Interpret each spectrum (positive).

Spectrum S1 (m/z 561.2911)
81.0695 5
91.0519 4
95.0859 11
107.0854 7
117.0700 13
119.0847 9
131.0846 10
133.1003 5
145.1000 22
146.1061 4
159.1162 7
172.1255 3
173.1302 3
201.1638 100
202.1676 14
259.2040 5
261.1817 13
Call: Fragments with one fitting formula: 159.1162 C12H15+, 145.1000 C11H13+, 131.0846 C10H11+, 119.0847 C9H11+, 117.0700 C9H9+, 107.0854 C8H11+. tR 254 s.

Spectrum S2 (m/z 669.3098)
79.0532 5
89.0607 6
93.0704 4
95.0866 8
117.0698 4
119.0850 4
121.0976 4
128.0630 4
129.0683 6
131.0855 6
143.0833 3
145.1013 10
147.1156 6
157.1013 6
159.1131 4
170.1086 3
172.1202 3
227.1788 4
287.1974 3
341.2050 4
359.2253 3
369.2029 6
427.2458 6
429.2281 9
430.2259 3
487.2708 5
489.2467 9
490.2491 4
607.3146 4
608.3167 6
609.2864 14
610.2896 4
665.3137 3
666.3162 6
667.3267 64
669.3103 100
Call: Precursor loses C2H4O2 to 609.2864, C6H12O6 to 489.2467. Fragments with one fitting formula: 147.1156 C11H15+, 145.1013 C11H13+, 131.0855 C10H11+, 119.0850 C9H11+, 117.0698 C9H9+, 79.0532 C6H7+. tR 254 s.

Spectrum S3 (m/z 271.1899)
79.0541 3
81.0692 48 [C6H9+ (loss of C9H18O4)]
95.0850 100 [C7H11+ (loss of C8H16O4)]
96.0887 6
97.1011 4
99.0791 6 [C6H11O+ (loss of C9H16O3)]
109.0996 37
151.1468 79 [C11H19+ (loss of C4H8O4)]
152.1522 6
209.1897 4
254.2465 4
Call: Ion C15H27O4+, likely [M+H]+ of C15H26O4; structure open. (p = 0.87). tR 253 s.

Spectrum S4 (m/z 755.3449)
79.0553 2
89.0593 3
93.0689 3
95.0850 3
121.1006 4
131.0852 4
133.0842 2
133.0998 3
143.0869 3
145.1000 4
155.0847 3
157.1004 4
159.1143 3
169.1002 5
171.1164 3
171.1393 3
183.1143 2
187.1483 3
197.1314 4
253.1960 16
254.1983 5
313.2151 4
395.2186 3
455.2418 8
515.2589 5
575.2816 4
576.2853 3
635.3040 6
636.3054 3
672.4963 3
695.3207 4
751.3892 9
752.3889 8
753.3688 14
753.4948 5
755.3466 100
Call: Best ion formula, uncertain: C35H56NaO16+. The call may need more than this one scan. tR 270 s.

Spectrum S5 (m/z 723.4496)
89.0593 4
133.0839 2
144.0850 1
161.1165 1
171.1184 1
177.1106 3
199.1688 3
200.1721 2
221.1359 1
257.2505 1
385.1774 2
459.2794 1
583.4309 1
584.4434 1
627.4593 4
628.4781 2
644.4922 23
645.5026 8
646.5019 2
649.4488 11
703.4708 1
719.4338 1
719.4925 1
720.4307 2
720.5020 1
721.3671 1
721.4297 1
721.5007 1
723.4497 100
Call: Composition C34H68NaO14+; not identified further. This ion alone may not settle the call. tR 262 s.

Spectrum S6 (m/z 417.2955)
81.0700 14 [C6H9+]
89.0592 10
95.0517 11
95.0854 27 [C7H11+]
100.0400 8
105.0715 7
106.0489 53 [C3H8NO3+]
107.0819 14 [C3H11N2O2+]
109.0996 15
111.1157 8 [C8H15+]
119.0859 10 [C9H11+]
121.0981 20
133.0853 7
135.1163 45 [C10H15+]
139.1116 6 [C9H15O+]
145.0610 73 [C5H9N2O3+]
163.0708 38 [C5H11N2O4+]
177.1664 15
217.1954 29
235.2013 15 [C11H27N2O3+ (loss of C10H14O3)]
236.2097 7
237.2198 38 [C16H29O+ (loss of C5H12N2O5)]
266.2454 11 [C17H32NO+ (loss of C4H9NO5)]
284.2648 19
285.2653 11
294.2193 7
294.2395 9
295.2311 8
312.2524 100 [C18H34NO3+ (loss of C3H7NO3)]
313.2542 27
355.2452 8 [C20H35O5+ (loss of CH6N2O)]
357.2379 7 [C18H33N2O5+ (loss of C3H8O)]
381.2747 14 [C21H37N2O4+ (loss of 2 H2O)]
399.2831 52 [C21H39N2O5+ (loss of H2O)]
400.2925 9
415.2656 35
Call: Ion C21H41N2O6+, likely [M+H]+ of C21H40N2O6; structure open. Likely class: Carboxylic acids and derivatives. (p = 0.74). tR 266 s.
Chance of each structure for C21H40N2O6 [M+H]+: CCCCCCCCCCCCCC(O)CC(=O)NCC(=O)NC(CO)C(=O)O (in silico): 0.11; CCCCCCCCCCCCCCC(O)C(=O)NCC(=O)NC(CO)C(=O)O (in silico): 0.03; none of these: 0.86

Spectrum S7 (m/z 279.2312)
79.0517 7
81.0695 59 [C6H9+ (loss of C12H22O2)]
83.0866 11
95.0848 64 [C7H11+ (loss of C11H20O2)]
96.0887 4
97.1010 7 [C7H13+ (loss of C11H18O2)]
107.0869 7
109.1003 40 [C8H13+ (loss of C10H18O2)]
110.1047 9
119.0858 3 [C9H11+ (loss of C9H20O2)]
121.1008 8 [C9H13+ (loss of C9H18O2)]
123.1165 28 [C9H15+ (loss of C9H16O2)]
135.1158 7 [C10H15+ (loss of C8H16O2)]
137.1313 24 [C10H17+ (loss of C8H14O2)]
138.1344 3
147.1166 4 [C11H15+ (loss of C7H16O2)]
149.0963 3 [C10H13O+ (loss of C8H18O)]
149.1325 3 [C11H17+ (loss of C7H14O2)]
151.1472 6 [C11H19+ (loss of C7H12O2)]
159.1175 4
161.1300 5
163.1121 5
163.1463 5
165.1244 7
165.1630 3 [C12H21+ (loss of C6H10O2)]
187.1484 5
191.1479 6
195.1355 3
205.1579 6 [C14H21O+ (loss of C4H10O)]
209.1510 4
223.1724 11
237.1838 6 [C15H25O2+ (loss of C3H6)]
243.2062 4
245.2267 3
261.2210 10 [C18H29O+ (loss of H2O)]
279.2321 100 [C18H31O2+ (precursor)]
Call: Likely the lipid FA 18:3 (C18H30O2, [M+H]+). (p = 0.82). tR 267 s.

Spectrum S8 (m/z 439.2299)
80.0536 1
81.0685 1 [C6H9+]
83.0851 1 [C6H11+]
89.0604 3
93.0673 3
95.0846 5 [C7H11+]
105.0713 2
107.0853 3 [C8H11+]
109.1015 2 [C8H13+]
121.1009 4 [C9H13+]
133.0859 3 [C6H13O3+]
135.1156 4 [C10H15+]
137.0519 1
143.0834 2
155.1026 1 [C7H16NaO2+]
159.1196 1
161.1334 4
175.1482 1 [C13H19+]
177.1085 1
177.1617 3
178.1649 3
185.0236 1
199.1685 15 [C12H23O2+]
200.1689 2
299.2587 2
317.2038 1
319.1882 5 [C19H27O4+ (loss of C2H9NaO4)]
377.2273 6 [C20H34NaO5+ (loss of CH2O3)]
379.2099 20 [C21H31O6+ (loss of H5NaO2)]
380.2100 3
434.2058 1
436.3184 2
437.1969 4
437.2493 21
437.3225 2
439.2294 100 [C21H36NaO8+ (precursor)]
Call: Ion C21H36NaO8+, likely [M+Na]+ of C21H36O8; structure open. Likely class: Carboxylic acids and derivatives. (p = 0.88). tR 262 s.
Chance of each structure for C21H36O8 [M+Na]+: [(2S,3S,4R)-2,3,4-triacetyloxytridecyl] acetate, CCCCCCCCCC(OC(C)=O)C(OC(C)=O)C(COC(C)=O)OC(C)=O: 0.16; [7-acetyloxy-4,4-bis(3-acetyloxypropyl)heptyl] acetate, CC(=O)OCCCC(CCCOC(C)=O)(CCCOC(C)=O)CCCOC(C)=O: 0.09; none of these: 0.75

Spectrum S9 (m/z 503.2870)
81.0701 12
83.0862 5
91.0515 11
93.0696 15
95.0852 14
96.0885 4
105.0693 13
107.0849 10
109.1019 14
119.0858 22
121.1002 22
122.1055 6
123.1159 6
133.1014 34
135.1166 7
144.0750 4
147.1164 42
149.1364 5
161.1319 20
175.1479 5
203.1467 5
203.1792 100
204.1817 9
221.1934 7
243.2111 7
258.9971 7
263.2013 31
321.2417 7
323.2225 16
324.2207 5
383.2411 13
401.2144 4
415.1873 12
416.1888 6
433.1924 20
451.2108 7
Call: Precursor loses C6H12O6 to 323.2225. Fragments with one fitting formula: 161.1319 C12H17+, 147.1164 C11H15+, 135.1166 C10H15+, 123.1159 C9H15+, 121.1002 C9H13+, 107.0849 C8H11+, 105.0693 C8H9+, 95.0852 C7H11+, 93.0696 C7H9+, 81.0701 C6H9+. tR 269 s.

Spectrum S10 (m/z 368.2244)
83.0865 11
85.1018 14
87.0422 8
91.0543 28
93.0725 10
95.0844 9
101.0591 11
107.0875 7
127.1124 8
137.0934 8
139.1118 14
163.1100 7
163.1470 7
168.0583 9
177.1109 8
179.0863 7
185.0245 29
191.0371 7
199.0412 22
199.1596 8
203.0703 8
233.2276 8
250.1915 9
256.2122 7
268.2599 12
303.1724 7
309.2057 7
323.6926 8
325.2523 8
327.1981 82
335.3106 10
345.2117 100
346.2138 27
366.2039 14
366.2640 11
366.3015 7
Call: Fragments with one fitting formula: 163.1470 C12H19+, 139.1118 C9H15O+, 95.0844 C7H11+, 91.0543 C7H7+. Possible markers: 91.0543 (benzyl or tropylium). tR 251 s.

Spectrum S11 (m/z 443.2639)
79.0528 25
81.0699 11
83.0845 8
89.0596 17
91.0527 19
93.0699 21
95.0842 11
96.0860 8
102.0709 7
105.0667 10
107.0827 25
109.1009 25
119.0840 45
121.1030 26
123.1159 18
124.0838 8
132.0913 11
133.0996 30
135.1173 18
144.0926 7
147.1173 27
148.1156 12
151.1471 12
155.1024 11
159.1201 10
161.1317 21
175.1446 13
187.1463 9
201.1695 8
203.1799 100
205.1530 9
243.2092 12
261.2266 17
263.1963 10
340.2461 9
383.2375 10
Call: Best ion formula, uncertain: C23H39O8+. A better scan would help confirm this. tR 266 s.

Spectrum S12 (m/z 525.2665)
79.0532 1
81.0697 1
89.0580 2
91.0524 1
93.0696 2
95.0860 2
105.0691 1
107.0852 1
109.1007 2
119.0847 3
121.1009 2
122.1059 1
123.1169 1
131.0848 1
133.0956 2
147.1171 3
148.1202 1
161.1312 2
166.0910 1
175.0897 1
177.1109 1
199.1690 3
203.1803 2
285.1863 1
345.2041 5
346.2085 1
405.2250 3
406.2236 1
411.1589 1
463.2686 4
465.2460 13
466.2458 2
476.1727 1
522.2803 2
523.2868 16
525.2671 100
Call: Fragments with one fitting formula: 161.1312 C12H17+, 131.0848 C10H11+, 123.1169 C9H15+, 121.1009 C9H13+, 119.0847 C9H11+, 109.1007 C8H13+, 107.0852 C8H11+, 93.0696 C7H9+, 81.0697 C6H9+, 79.0532 C6H7+. tR 267 s.

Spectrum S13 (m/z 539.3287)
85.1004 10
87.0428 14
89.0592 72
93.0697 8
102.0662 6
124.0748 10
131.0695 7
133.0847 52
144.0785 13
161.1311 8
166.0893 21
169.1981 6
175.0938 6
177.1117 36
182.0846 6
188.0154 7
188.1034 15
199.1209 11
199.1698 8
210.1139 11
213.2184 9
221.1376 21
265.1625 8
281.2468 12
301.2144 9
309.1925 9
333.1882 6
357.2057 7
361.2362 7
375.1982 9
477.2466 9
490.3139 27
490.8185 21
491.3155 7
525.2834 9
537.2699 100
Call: Fragments with one fitting formula: 161.1311 C12H17+, 93.0697 C7H9+, 89.0592 C4H9O2+, 87.0428 C4H7O2+, 85.1004 C6H13+. Possible markers: 89.0592 (polyethylene glycol unit). tR 268 s.

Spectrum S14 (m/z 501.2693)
79.0538 4 [C6H7+]
81.0682 8
91.0534 9 [C7H7+]
95.0849 11 [C7H11+]
105.0684 6 [C8H9+]
107.0847 4
115.0537 6 [C9H7+]
116.0612 4
117.0693 13 [C9H9+]
119.0840 7 [C9H11+]
131.0845 11 [C10H11+]
133.1020 6
135.1203 4
143.0852 3
145.0998 21 [C11H13+]
155.1436 5
157.1020 5
159.1161 10 [C12H15+]
160.1188 6
172.1221 3
173.1534 4
201.1629 100 [C15H21+]
202.1679 10
259.2057 5 [C18H27O+]
261.1866 3
277.2147 3
Call: Ion C25H41O10+, likely [M+H]+ of C25H40O10; structure open. (p = 0.80). tR 253 s.

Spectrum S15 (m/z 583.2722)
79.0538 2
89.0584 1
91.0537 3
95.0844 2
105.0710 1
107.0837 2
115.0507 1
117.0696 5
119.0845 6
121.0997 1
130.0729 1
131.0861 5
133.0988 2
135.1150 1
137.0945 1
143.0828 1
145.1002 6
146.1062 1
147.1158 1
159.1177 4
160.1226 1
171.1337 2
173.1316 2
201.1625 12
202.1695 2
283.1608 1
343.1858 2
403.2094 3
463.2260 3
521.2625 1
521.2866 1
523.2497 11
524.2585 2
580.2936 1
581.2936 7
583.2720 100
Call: Precursor loses C2H4O2 to 523.2497, C6H12O6 to 403.2094. Fragments with one fitting formula: 173.1316 C13H17+, 147.1158 C11H15+, 145.1002 C11H13+, 119.0845 C9H11+, 117.0696 C9H9+, 95.0844 C7H11+, 91.0537 C7H7+, 79.0538 C6H7+. Possible markers: 91.0537 (benzyl or tropylium). tR 253 s.

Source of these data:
Source: Homo sapiens
Acquired on: maXis
Material: feces (swab extract)
Extract: 90% ethanol-water
Project: AMG Veg 500 09222016
